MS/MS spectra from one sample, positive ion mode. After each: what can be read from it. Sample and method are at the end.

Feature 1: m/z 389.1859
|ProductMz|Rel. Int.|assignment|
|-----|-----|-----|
|88.1127|47|C5H14N+|
|93.0759|32||
|105.0699|338|C8H9+|
|106.0744|166||
|107.0763|96||
|121.0638|30|C8H9O+|
|123.0720|29||
|207.0637|28||
|329.0776|36||
|371.1907|38||
|371.2544|32||
|372.2082|82||
|372.3215|44||
|389.1883|999|C24H25N2O3+ precursor|
Interpretation: Ion formula probably C24H25N2O3+. Retention time: 0.5 min.

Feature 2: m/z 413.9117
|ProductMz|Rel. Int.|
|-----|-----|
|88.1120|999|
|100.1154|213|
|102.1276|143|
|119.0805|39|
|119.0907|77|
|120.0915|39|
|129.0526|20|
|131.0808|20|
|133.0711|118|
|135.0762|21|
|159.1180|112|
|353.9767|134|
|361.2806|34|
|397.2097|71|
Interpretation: By mass alone: 102.1276 C6H16N+, 88.1120 C5H14N+. Retention time: 0.6 min.

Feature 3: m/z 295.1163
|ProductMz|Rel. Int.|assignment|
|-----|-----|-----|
|95.0796|47||
|97.0303|35||
|105.0702|128|C8H9+|
|107.0880|45||
|123.0852|34||
|133.0653|999|C9H9O+|
|149.0224|121|C8H5O3+|
|241.1926|39||
|249.2133|72||
|259.2074|40||
|277.1054|68|C15H17O5+ (loss of H2O)|
|277.1390|47||
|277.2170|548||
|295.1180|736|C15H19O6+ precursor|
Interpretation: Likely formula C15H18O6 ([M+H]+, ion C15H19O6+). This scan alone may not settle the call. Retention time: 0.6 min.

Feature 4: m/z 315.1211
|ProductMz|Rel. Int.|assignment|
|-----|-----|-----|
|67.0558|15||
|77.0433|37||
|99.0814|14||
|105.0342|163|C7H5O+ benzoyl|
|135.1195|22||
|149.0593|999|C9H9O2+ (piece *CCOC(=O)c1ccccc1)|
|149.0880|17||
|187.1132|87||
|256.1249|15||
|280.2342|24||
|298.1311|16||
|298.1920|16||
|298.2468|41||
|315.1206|21|C18H19O5+ precursor|
Interpretation: [M+H]+ of C18H18O5, probably Diethylene glycol dibenzoate, O=C(OCCOCCOC(=O)c1ccccc1)c1ccccc1. This scan alone may not settle the call. Retention time: 0.6 min.
Structure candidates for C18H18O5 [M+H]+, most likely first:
Diethylene glycol dibenzoate, O=C(OCCOCCOC(=O)c1ccccc1)c1ccccc1 70%
not listed 30%

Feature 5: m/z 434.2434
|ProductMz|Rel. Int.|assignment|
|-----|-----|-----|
|107.0859|60|C8H11+|
|119.0859|730|C9H11+|
|120.0890|498||
|121.0922|134||
|135.0806|290|C9H11O+|
|136.0838|198||
|137.0862|76||
|281.1385|40||
|282.1424|102||
|283.1444|138|C17H19N2O2+|
|399.2067|48|C26H27N2O2+ (loss of H2O + NH3)|
|416.2149|84||
|417.2173|999|C26H29N2O3+ (loss of NH3)|
|434.2448|332|C26H32N3O3+ precursor|
Interpretation: Ion formula probably C26H32N3O3+. This scan alone may not settle the call. Retention time: 0.6 min.

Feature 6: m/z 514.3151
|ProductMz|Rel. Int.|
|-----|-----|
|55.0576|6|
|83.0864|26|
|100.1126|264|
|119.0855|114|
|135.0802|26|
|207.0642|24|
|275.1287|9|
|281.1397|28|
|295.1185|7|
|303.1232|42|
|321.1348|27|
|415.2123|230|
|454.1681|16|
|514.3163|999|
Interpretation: Tentative formulas, best first: C30H44NO6+ 0.60. Under C30H44NO6+: fragment formulas: 415.2123 C24H31O6+, 321.1348 C17H21O6+, 303.1232 C17H19O5+, 281.1397 C15H21O5+, 207.0642 C11H11O4+, 135.0802 C9H11O+, 119.0855 C9H11+, 100.1126 C6H14N+, 83.0864 C6H11+. Retention time: 0.6 min.

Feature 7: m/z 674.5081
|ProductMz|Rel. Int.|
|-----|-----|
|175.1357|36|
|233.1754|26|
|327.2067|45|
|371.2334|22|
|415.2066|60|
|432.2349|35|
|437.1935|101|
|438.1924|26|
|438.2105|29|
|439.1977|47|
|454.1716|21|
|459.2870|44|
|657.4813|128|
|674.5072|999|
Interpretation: Neutral losses: NH3 to 657.4813. Retention time: 0.6 min.

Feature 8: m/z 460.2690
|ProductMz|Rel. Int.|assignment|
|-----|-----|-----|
|107.0860|26||
|111.0436|8||
|117.0695|12||
|119.0855|621|C9H11+|
|129.0547|17||
|133.0649|16||
|135.0800|169|C9H11O+|
|147.0630|16||
|281.1382|99|C15H21O5+|
|295.1158|18||
|397.2016|19||
|415.2112|769|C24H31O6+ (loss of C2H7N)|
|443.2058|203||
|460.2687|999|C26H38NO6+ precursor|
Interpretation: Ion formula probably C26H38NO6+. Retention time: 0.7 min.

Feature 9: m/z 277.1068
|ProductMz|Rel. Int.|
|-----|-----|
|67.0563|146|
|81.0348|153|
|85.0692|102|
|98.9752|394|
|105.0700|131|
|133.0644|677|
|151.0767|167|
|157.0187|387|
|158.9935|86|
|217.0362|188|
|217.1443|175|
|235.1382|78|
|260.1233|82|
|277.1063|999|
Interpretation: Ion formula C15H17O5+; adduct and structure open. This scan alone may not settle the call. Retention time: 0.7 min.

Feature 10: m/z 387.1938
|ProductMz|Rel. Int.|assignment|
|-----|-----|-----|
|83.0501|30||
|105.0703|11||
|133.0658|11||
|175.0153|300||
|227.0470|29||
|231.0770|51|C12H11N2O3+|
|257.0604|12||
|258.0601|18||
|275.0679|99||
|313.1199|62|C17H17N2O4+ (loss of C4H10O)|
|314.1220|170||
|331.1303|885|C17H19N2O5+ (loss of C4H8)|
|370.1858|292||
|387.1936|999|C21H27N2O5+ precursor|
Interpretation: Ion formula probably C21H27N2O5+. This scan alone may not settle the call. Retention time: 0.7 min.

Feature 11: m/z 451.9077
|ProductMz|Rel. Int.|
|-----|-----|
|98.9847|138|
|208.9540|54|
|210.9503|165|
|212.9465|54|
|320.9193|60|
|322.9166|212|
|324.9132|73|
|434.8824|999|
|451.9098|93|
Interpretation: Reads as inorganic or metal-containing ion. Retention time: 0.8 min.

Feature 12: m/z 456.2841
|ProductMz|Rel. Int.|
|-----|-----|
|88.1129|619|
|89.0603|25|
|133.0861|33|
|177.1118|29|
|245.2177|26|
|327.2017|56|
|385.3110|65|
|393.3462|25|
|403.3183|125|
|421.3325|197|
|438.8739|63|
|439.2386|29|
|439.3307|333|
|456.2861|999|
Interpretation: By mass alone: 133.0861 C6H13O3+, 88.1129 C5H14N+. Retention time: 0.8 min.

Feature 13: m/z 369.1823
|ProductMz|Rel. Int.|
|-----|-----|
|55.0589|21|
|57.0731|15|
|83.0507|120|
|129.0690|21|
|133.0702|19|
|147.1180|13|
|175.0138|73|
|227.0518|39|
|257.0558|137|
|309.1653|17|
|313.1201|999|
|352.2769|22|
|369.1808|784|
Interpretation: Ion formula probably C21H25N2O4+. This scan alone may not settle the call. Retention time: 0.8 min.

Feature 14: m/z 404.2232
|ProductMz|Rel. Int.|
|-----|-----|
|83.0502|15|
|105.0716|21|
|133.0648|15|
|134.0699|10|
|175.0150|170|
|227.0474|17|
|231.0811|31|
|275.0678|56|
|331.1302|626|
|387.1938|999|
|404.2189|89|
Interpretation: Tentative formulas, best first: C18H34N3O5S+ 0.10. Retention time: 0.8 min.

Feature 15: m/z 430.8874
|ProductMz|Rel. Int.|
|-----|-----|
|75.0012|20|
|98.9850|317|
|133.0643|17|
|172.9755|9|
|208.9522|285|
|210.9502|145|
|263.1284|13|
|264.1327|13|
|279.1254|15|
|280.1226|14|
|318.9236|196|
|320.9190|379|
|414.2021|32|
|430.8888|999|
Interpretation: Reads as inorganic or metal-containing ion. Retention time: 0.8 min.

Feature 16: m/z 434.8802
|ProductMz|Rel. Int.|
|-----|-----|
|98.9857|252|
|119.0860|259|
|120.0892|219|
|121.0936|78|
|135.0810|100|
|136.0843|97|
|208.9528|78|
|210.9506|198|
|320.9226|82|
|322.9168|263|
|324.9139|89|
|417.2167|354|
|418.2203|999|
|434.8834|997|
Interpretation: By mass alone: 135.0810 C9H11O+, 119.0860 C9H11+. Retention time: 0.8 min.

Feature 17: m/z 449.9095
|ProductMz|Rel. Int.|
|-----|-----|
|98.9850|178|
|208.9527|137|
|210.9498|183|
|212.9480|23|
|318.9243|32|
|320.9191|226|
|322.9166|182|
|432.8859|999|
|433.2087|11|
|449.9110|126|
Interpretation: Reads as inorganic or metal-containing ion. Retention time: 0.8 min.

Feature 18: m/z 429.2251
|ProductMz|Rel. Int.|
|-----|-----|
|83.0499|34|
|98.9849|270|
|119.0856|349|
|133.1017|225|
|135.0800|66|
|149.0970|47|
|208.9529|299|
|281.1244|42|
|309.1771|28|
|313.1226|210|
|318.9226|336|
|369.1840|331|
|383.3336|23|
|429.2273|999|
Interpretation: Ion formula probably C25H33O6+. This scan alone may not settle the call. Retention time: 0.8 min.

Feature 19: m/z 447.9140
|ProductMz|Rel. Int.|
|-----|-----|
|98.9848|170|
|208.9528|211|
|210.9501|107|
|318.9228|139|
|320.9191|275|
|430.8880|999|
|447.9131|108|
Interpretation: Reads as inorganic or metal-containing ion. Retention time: 0.8 min.

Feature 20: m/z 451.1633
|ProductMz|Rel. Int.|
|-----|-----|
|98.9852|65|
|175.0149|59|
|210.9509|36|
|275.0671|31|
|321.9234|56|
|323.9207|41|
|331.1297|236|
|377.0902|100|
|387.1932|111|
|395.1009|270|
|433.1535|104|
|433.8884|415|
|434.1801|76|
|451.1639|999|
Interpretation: Neutral losses: H2O to 433.1535, C4H8 to 395.1009. Retention time: 0.8 min.

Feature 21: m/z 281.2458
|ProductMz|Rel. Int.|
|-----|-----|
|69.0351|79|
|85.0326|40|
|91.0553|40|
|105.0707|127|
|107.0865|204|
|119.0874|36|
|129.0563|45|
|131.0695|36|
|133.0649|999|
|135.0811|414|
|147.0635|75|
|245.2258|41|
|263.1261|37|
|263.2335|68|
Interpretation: Ion formula probably C18H33O2+. This scan alone may not settle the call. Retention time: 0.9 min.

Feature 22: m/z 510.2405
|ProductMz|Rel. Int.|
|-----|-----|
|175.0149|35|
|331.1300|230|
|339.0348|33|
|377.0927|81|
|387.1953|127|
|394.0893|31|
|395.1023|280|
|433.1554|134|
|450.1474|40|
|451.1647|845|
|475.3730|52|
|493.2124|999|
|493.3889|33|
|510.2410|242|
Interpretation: Tentative formulas, best first: C31H32N3O4+ 0.18. Neutral losses: NH3 to 493.2124. Retention time: 0.9 min.

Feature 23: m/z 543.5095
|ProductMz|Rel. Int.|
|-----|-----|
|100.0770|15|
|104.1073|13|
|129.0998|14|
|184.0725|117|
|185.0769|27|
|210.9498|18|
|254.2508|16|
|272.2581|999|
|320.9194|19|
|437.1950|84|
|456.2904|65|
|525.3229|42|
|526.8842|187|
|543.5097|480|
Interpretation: The ion at 272.2581 would be the monomer if this is a proton-bound dimer. Tentative formulas, best first: C32H67N2O4+ 0.40. Retention time: 0.9 min.

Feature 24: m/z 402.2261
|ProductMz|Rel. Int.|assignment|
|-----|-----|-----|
|105.0704|23||
|133.0650|999|C9H9O+|
|171.1168|37||
|235.1317|47|C14H19O3+|
|251.1275|725|C14H19O4+|
|321.1831|12||
|339.1941|16||
|367.1885|34||
|385.2011|267|C23H29O5+ (loss of NH3)|
|402.2266|99|C23H32NO5+ precursor|
Interpretation: Ion formula probably C23H32NO5+. Retention time: 0.9 min.

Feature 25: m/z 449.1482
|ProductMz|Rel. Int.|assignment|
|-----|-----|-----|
|59.0607|14||
|83.0512|24||
|163.0144|22||
|260.9896|81||
|315.0989|39||
|337.0246|361|C11H15O8P2+|
|389.3454|16||
|391.1670|21||
|393.0858|883|C15H23O8P2+ (loss of C4H8)|
|413.3445|35||
|431.3535|64||
|431.8903|97||
|432.2426|32||
|449.1488|999|C19H31O8P2+ precursor|
Interpretation: Ion formula probably C19H31O8P2+. This scan alone may not settle the call. Retention time: 0.9 min.
Structure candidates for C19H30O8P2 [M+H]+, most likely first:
CC(C)(C)c1ccc(OP2(=O)OCC3(COP(=O)(O)OC3)CO2)c(C(C)(C)C)c1 32%
not listed 68%

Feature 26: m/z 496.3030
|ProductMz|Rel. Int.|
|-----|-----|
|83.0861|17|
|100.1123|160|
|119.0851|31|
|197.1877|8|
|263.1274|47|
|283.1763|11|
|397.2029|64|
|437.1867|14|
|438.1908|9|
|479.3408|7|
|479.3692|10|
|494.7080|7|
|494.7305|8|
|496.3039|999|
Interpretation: Tentative formulas, best first: C23H47NO8P+ 0.44. By mass alone: 119.0851 C9H11+, 100.1123 C6H14N+, 83.0861 C6H11+. Retention time: 0.9 min.

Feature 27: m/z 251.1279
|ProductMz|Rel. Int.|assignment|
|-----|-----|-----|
|79.0563|24||
|103.0524|25||
|105.0695|129|C8H9+|
|133.0640|999|C9H9O+|
|135.0818|24||
|139.0786|17||
|149.0234|165|C8H5O3+|
|149.0718|38||
|163.0747|20||
|177.0528|40||
|181.0878|93||
|209.1100|34||
|209.1270|20||
|251.1277|294|C14H19O4+ precursor|
Interpretation: Likely formula C14H18O4 ([M+H]+, ion C14H19O4+). This scan alone may not settle the call. Retention time: 1.0 min.
Structure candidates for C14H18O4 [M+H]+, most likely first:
2-methylpropanoyloxymethyl 4-ethylbenzoate, CCc1ccc(C(=O)OCOC(=O)C(C)C)cc1 13%
not listed 87%

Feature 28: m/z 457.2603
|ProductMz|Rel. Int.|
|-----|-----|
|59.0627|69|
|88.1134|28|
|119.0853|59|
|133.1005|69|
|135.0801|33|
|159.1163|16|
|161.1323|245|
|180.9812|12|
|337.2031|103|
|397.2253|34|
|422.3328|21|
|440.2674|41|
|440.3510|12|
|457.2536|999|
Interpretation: Tentative formulas, best first: C28H33N4O2+ 0.28. By mass alone: 161.1323 C12H17+, 159.1163 C12H15+, 133.1005 C10H13+, 119.0853 C9H11+. Retention time: 1.0 min.

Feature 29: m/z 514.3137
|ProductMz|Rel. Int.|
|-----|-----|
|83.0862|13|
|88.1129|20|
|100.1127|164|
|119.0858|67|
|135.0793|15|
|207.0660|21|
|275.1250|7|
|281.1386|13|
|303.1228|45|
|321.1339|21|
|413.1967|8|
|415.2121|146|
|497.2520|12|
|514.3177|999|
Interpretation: Tentative formulas, best first: C30H44NO6+ 0.12. By mass alone: 119.0858 C9H11+, 100.1127 C6H14N+, 88.1129 C5H14N+, 83.0862 C6H11+. Retention time: 1.0 min.

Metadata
Species: Homo sapiens
Material: plasma
Clinical group: scleroderma with PAH
Method: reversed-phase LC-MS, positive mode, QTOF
Treatment: rest
Study: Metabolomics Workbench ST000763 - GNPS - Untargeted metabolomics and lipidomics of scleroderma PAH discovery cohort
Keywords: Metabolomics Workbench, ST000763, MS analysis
